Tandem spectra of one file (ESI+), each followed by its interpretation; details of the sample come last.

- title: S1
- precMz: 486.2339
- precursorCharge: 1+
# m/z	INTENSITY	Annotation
81.0702	0.523	C6H9+
83.0494	0.515	C5H7O+
89.0600	0.555	C4H9O2+
95.0492	0.566	C6H7O+
95.0857	0.580	C7H11+
107.0856	0.628	C8H11+
109.0649	0.747	C7H9O+
115.0754	0.553	C6H11O2+
121.0649	0.518	C8H9O+
121.1012	0.497	C9H13+
123.0807	0.583	C8H11O+
133.1012	0.519	C10H13+
135.0805	0.604	C9H11O+
143.1069	0.703	C8H15O2+
167.0707	0.519	C9H11O3+
177.0911	0.539	C11H13O2+
191.1068	0.496	C12H15O2+
215.1075	0.497	C14H15O2+
299.1281	0.538
331.1548	0.528
341.1388	0.633	C20H21O5+
359.1490	0.600	C20H23O6+
373.1644	0.667	C21H25O6+
377.1597	0.592	C20H25O7+
391.1755	0.857	C21H27O7+
419.1660	1.000
437.1834	0.868
451.1933	0.709
Ion C23H36NO10+, likely [M+NH4]+ of C23H32O10; structure open. Estimated probability 0.96. Observed at 469 s.

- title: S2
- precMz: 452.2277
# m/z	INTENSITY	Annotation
81.0701	0.281	C6H9+
93.0699	0.267	C7H9+
95.0857	0.295	C7H11+
107.0856	0.365	C8H11+
109.0648	0.348	C7H9O+
119.0857	0.293	C9H11+
121.0649	0.350	C8H9O+
121.1013	0.285	C9H13+
123.0806	0.271	C8H11O+
145.1013	0.299	C11H13+
269.1547	0.259	C18H21O2+
297.1505	0.275
311.1656	0.371
315.1602	0.266	C19H23O4+
329.1760	0.268	C20H25O4+
339.1605	0.361	C21H23O4+
357.1712	0.591
371.1865	0.445	C22H27O5+
375.1817	0.357	C21H27O6+
385.1656	0.437	C22H25O6+
389.1985	0.431
398.2700	0.606
399.1740	0.458
399.2270	0.286
403.1768	0.441	C22H27O7+
416.2803	1.000
417.1887	0.917
435.2036	0.740
Ion C23H34NO8+, likely [M+NH4]+ of C23H30O8; structure open. Estimated probability 0.96. Observed at 471 s.

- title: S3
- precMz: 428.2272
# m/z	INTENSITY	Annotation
95.0856	0.326	C7H11+
119.0857	0.335	C9H11+
187.1114	0.314	C13H15O+
192.1384	0.711	C12H18NO+
241.1229	0.390
255.1389	0.415
259.1334	0.322
273.1491	0.465
283.1333	0.505	C18H19O3+
287.1645	0.457	C18H23O3+
291.1234	0.333
301.1436	0.592	C18H21O4+
315.1596	0.787	C19H23O4+
319.1545	0.454	C18H23O5+
319.1913	0.315	C19H27O4+
333.1700	0.806	C19H25O5+
343.1545	0.434	C20H23O5+
347.1488	0.364	C19H23O6+
347.1862	0.547	C20H27O5+
351.1807	0.314	C19H27O6+
361.1649	0.864	C20H25O6+
365.1577	0.323
365.1983	0.383
375.1790	0.620
379.1375	0.327
379.1783	0.975
393.1917	1.000	C21H29O7+
411.2095	0.380
Ion formula C21H34NO8+; adduct and structure open. This scan alone may not settle the call. Estimated probability 0.94. Observed at 473 s.

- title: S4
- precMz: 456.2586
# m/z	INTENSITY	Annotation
89.0597	0.390	C4H9O2+
95.0490	0.341	C6H7O+
107.0855	0.397	C8H11+
109.1013	0.347	C8H13+
133.1012	0.450	C10H13+
147.0806	0.344	C10H11O+
161.0965	0.412	C11H13O+
175.1128	0.370	C12H15O+
192.1384	1.000	C12H18NO+
203.1071	0.530	C13H15O2+
221.1163	0.354
301.1433	0.380
315.1597	0.335
329.1383	0.437
343.1560	0.457
343.1871	0.420
347.1492	0.373
361.1649	0.667	C20H25O6+
371.1872	0.345
379.1764	0.388	C20H27O7+
389.1553	0.556
389.2056	0.364	C18H31NO8+•
393.1909	0.476	C21H29O7+
403.2176	0.399
407.1697	0.683
421.1791	0.817
421.2270	0.366
439.1959	0.406
Best ion formula, uncertain: C23H38NO8+. This scan alone may not settle the call. Estimated probability 0.89. Observed at 474 s.

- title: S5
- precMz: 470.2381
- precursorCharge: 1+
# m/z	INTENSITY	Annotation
99.0442	0.380	C5H7O2+
107.0853	0.251	C8H11+
109.0650	0.252	C7H9O+
119.0489	0.309	C8H7O+
119.0854	0.279	C9H11+
135.0802	0.272	C9H11O+
169.0870	0.229	C9H13O3+
177.0921	0.238	C11H13O2+
192.1386	1.000	C12H18NO+
283.1337	0.233
297.1502	0.266
301.1443	0.253
311.1293	0.237
315.1609	0.267
329.1763	0.231
343.1542	0.275	C20H23O5+
357.1712	0.346
375.1429	0.244
375.1819	0.396
389.1974	0.305	C22H29O6+
393.1936	0.235
403.1747	0.368	C22H27O7+
407.2081	0.235	C22H31O7+
417.1843	0.247
421.1472	0.247
421.1925	0.378
435.2029	0.612	C23H31O8+
453.2175	0.300
Best ion formula, uncertain: C23H36NO9+. Estimated probability 0.80. Observed at 474 s.

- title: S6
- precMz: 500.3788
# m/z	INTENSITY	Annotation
97.0649	0.028
99.0806	0.045	C6H11O+
101.0962	0.039
115.0755	0.138	C6H11O2+
117.0911	1.000	C6H13O2+
119.0491	0.028
175.1331	0.416	C9H19O3+
192.1385	0.084	C12H18NO+
233.1750	0.165	C12H25O4+
251.1855	0.032
291.2171	0.038
309.0655	0.022
309.2281	0.025
483.3531	0.057	C24H51O9+
Likely PPG (8), CC(O)COC(C)COC(C)COC(C)COC(C)COC(C)COC(C)COC(C)CO (C24H50O9, [M+NH4]+). Likely class: Organooxygen compounds. Estimated probability 0.76. Observed at 476 s.
Possible structures for C24H50O9 [M+NH4]+ (probability): PPG (8), CC(O)COC(C)COC(C)COC(C)COC(C)COC(C)COC(C)COC(C)CO (0.76); OCCCOCCCOCCCOCCCOCCCOCCCOCCCOCCCO (0.05); CC(O)COC(C)COC(C)COC(C)COCC(C)OCC(C)OCC(C)OCC(C)O (0.04); something else (0.15)

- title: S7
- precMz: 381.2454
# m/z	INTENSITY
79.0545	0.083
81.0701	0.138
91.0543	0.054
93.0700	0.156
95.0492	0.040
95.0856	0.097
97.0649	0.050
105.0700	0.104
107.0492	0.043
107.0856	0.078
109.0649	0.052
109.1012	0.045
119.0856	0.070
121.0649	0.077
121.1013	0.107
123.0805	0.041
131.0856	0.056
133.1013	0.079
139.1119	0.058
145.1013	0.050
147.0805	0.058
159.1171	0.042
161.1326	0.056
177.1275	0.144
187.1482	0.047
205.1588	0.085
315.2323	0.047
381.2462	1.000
Small ions: 161.1326 C12H17+, 159.1171 C12H15+, 145.1013 C11H13+, 139.1119 C9H15O+, 133.1013 C10H13+, 131.0856 C10H11+, 123.0805 C8H11O+, 121.1013 C9H13+, 121.0649 C8H9O+, 119.0856 C9H11+, 109.1012 C8H13+, 109.0649 C7H9O+, 107.0856 C8H11+, 107.0492 C7H7O+, 105.0700 C8H9+, 97.0649 C6H9O+, 95.0856 C7H11+, 95.0492 C6H7O+, 93.0700 C7H9+, 91.0543 C7H7+, 81.0701 C6H9+, 79.0545 C6H7+. Candidate ion formulas, none certain: C22H37O3S+, score 0.23. Observed at 477 s.

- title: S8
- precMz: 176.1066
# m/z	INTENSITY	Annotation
94.0653	0.080	C6H8N+
95.0478	0.058
105.0698	0.048	C8H9+
106.0651	0.127	C7H8N+
106.0718	0.050
112.1424	0.051
120.0808	0.160	C8H10N+
122.0601	0.369	C7H8NO+
130.1225	0.228
131.1251	0.047
132.0886	0.097
132.1284	0.147
134.0602	0.091	C8H8NO+
148.0757	0.095	C9H10NO+
148.1121	0.110	C10H14N+
162.8224	0.051
176.1061	1.000	precursor
Best ion formula, uncertain: C11H14NO+. This scan alone may not settle the call. Estimated probability 0.88. Observed at 478 s.

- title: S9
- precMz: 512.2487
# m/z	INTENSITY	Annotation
81.0702	0.217	C6H9+
89.0598	0.323	C4H9O2+
95.0493	0.273	C6H7O+
95.0857	0.262	C7H11+
99.0442	0.294	C5H7O2+
107.0856	0.225	C8H11+
109.0649	0.269	C7H9O+
109.1015	0.190	C8H13+
111.0806	0.818	C7H11O+
119.0495	0.292	C8H7O+
119.0855	0.229	C9H11+
121.1012	0.179	C9H13+
123.0806	0.215	C8H11O+
133.0864	0.253	C6H13O3+
133.1012	0.230	C10H13+
135.0806	0.212	C9H11O+
149.0966	0.197	C10H13O+
157.1015	0.185	C12H13+
165.0915	0.179	C10H13O2+
173.0968	0.207	C12H13O+
189.0911	0.183	C12H13O2+
192.1385	1.000	C12H18NO+
217.1230	0.187	C14H17O2+
385.1645	0.190	C22H25O6+
399.1784	0.211
445.1823	0.290
463.1986	0.281
477.2070	0.357
Best ion formula, uncertain: C25H38NO10+. Estimated probability 0.83. Observed at 481 s.

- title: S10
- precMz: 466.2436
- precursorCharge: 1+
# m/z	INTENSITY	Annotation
81.0702	0.315	C6H9+
83.0493	0.280	C5H7O+
95.0857	0.355	C7H11+
99.0441	0.278	C5H7O2+
107.0857	0.385	C8H11+
109.0651	0.294	C7H9O+
109.1015	0.325	C8H13+
119.0859	0.294	C9H11+
121.0649	0.285	C8H9O+
123.0805	0.276	C8H11O+
133.1013	0.333	C10H13+
135.0808	0.293	C9H11O+
145.1015	0.277	C11H13+
275.2488	1.000
325.1806	0.282	C21H25O3+
339.1595	0.300	C21H23O4+
353.1754	0.447	C22H25O4+
371.1483	0.359	C21H23O6+
371.1863	0.449	C22H27O5+
381.1695	0.275	C23H25O5+
385.2011	0.493	C23H29O5+
399.1844	0.565
403.2185	0.298
413.1893	0.446
413.2356	0.296
417.1969	0.411
431.2070	0.820	C24H31O7+
449.2262	0.531
Ion formula C24H36NO8+; adduct and structure open. Estimated probability 1.00. Observed at 481 s.

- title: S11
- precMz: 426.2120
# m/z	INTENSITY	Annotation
89.0599	0.078	C4H9O2+
101.0599	1.000	C5H9O2+
107.0857	0.057	C8H11+
109.0649	0.056	C7H9O+
119.0857	0.064	C9H11+
157.1013	0.058	C12H13+
243.1385	0.065	C16H19O2+
271.1333	0.083
285.1493	0.095	C18H21O3+
289.1440	0.062	C17H21O4+
299.1286	0.083	C18H19O4+
303.1597	0.075	C18H23O4+
313.1438	0.078	C19H21O4+
313.1805	0.060	C20H25O3+
317.1390	0.078	C18H21O5+
331.1546	0.142	C19H23O5+
345.1703	0.072	C20H25O5+
345.2075	0.063
349.1654	0.082	C19H25O6+
359.1495	0.136	C20H23O6+
359.1875	0.067
363.1810	0.102	C20H27O6+
373.1635	0.060
373.2025	0.086
377.1603	0.170	C20H25O7+
391.1753	0.177	C21H27O7+
391.2138	0.078
409.1859	0.154	C21H29O8+
Ion C21H32NO8+, likely [M+NH4]+ of C21H28O8; structure open. Estimated probability 0.89. Observed at 482 s.

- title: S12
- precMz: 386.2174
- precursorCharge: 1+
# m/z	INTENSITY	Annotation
119.0858	0.156	C9H11+
206.1542	0.708	C13H20NO+
217.0869	0.134
217.1226	0.147
224.1648	1.000	C13H22NO2+
231.1022	0.163
231.1379	0.160
247.1690	0.141	C16H23O2+
259.1333	0.200	C16H19O3+
273.1493	0.193	C17H21O3+
277.1076	0.152
277.1440	0.146	C16H21O4+
291.1232	0.201	C16H19O5+
291.1596	0.206	C17H23O4+
301.1438	0.137	C18H21O4+
305.1753	0.156	C18H25O4+
309.1340	0.143	C16H21O6+
309.1701	0.154	C17H25O5+
319.1177	0.132
319.1547	0.278	C18H23O5+
323.1858	0.163	C18H27O5+
333.1699	0.179	C19H25O5+
337.1281	0.240
337.1651	0.296	C18H25O6+
351.1440	0.141
351.1802	0.287	C19H27O6+
369.1541	0.134
369.1922	0.176	C19H29O7+
Ion C19H32NO7+, likely [M+H]+ of C19H31NO7; structure open. Estimated probability 0.88. Observed at 487 s.

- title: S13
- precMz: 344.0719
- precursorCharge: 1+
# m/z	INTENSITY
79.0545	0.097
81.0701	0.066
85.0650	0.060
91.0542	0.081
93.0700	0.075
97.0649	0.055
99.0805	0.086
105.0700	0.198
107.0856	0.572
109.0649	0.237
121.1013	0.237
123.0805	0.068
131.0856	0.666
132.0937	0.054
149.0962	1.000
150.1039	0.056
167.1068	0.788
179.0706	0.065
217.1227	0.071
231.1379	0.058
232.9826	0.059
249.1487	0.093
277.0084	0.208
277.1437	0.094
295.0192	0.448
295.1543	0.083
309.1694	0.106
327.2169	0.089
Small ions: 131.0856 C10H11+, 123.0805 C8H11O+, 121.1013 C9H13+, 109.0649 C7H9O+, 107.0856 C8H11+, 105.0700 C8H9+, 99.0805 C6H11O+, 97.0649 C6H9O+, 93.0700 C7H9+, 91.0542 C7H7+, 85.0650 C5H9O+, 81.0701 C6H9+, 79.0545 C6H7+. Candidate ion formulas, none certain: C8H20NNaO10P+, score 0.09. Observed at 489 s.

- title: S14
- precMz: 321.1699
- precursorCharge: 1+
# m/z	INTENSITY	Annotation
81.0700	0.338	C6H9+
95.0856	0.433	C7H11+
105.0702	0.335	C8H9+
107.0857	0.487	C8H11+
109.0650	0.368	C7H9O+
119.0857	0.415	C9H11+
123.0805	0.326	C8H11O+
133.1013	0.429	C10H13+
145.1013	0.337	C11H13+
159.1171	0.362	C12H15+
173.0962	0.367	C12H13O+
173.1327	0.349	C13H17+
187.1120	0.371	C13H15O+
197.1325	0.334	C15H17+
201.0917	0.323	C13H13O2+
201.1274	0.355	C14H17O+
215.1071	0.367	C14H15O2+
215.1432	0.345	C15H19O+
229.1222	0.337	C15H17O2+
243.1382	0.568	C16H19O2+
257.1538	0.382	C17H21O2+
261.1496	0.537	C16H21O3+
275.1654	0.434	C17H23O3+
285.1862	0.353
289.1456	0.381
303.1604	0.696
303.1968	0.479
321.1710	1.000	precursor
Ion C18H25O5+, likely [M+H]+ of C18H24O5; structure open. Estimated probability 0.88. Observed at 492 s.

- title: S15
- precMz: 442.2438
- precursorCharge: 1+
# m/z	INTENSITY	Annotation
99.0442	0.739	C5H7O2+
107.0857	0.591	C8H11+
119.0857	0.545	C9H11+
123.0807	0.546	C8H11O+
145.1013	0.487	C11H13+
153.0912	0.565	C9H13O2+
169.1225	0.546	C10H17O2+
229.1224	0.519	C15H17O2+
287.1284	0.587
297.1489	0.498	C19H21O3+
301.1440	0.549
315.1230	0.578
315.1596	0.718	C19H23O4+
329.1752	0.741	C20H25O4+
333.1334	0.529
347.1492	0.703	C19H23O6+
347.1861	0.725	C20H27O5+
357.1702	0.633	C21H25O5+
361.2018	0.552	C21H29O5+
365.1600	0.553	C19H25O7+
375.1425	0.518
375.1815	0.983	C21H27O6+
389.1974	0.575	C22H29O6+
393.1530	0.748
393.1925	0.888
407.1683	0.665
407.2139	1.000
425.1732	0.501
Ion formula C22H36NO8+; adduct and structure open. Estimated probability 1.00. Observed at 493 s.

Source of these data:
Source given for the study: environmental samples
Instrument: Q Exactive
Study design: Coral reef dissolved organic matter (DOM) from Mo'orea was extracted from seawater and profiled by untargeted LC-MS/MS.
Method: Q Exactive LC-MS/MS, PPL extract
Setting: coral reef, Mo'orea
Material: seawater DOM (PPL extract)
Data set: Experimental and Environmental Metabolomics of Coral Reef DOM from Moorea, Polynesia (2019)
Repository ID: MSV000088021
